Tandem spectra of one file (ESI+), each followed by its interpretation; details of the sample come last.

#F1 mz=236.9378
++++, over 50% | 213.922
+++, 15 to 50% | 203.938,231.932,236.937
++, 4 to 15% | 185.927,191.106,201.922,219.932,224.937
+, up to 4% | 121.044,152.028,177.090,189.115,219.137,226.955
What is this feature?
Likely inorganic or metal-containing ion. Estimated probability 0.80. It comes off at 14.9 min.

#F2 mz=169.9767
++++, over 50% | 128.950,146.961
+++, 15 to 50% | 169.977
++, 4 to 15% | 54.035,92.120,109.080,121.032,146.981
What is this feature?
Likely inorganic or metal-containing ion. Estimated probability 0.80. It comes off at 14.9 min.

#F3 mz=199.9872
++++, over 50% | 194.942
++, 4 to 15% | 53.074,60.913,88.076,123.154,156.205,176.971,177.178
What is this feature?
Likely inorganic or metal-containing ion. A better scan would help confirm this. Estimated probability 0.78. It comes off at 15.0 min.

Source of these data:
Source given for the study: environmental samples
Acquired on: Q Exactive
Setting: Station M, Pacific, deep water (>500 m)
Material: deep seawater dissolved organic matter
Project: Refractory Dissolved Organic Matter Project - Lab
Tags: dissolved organic matter
MassIVE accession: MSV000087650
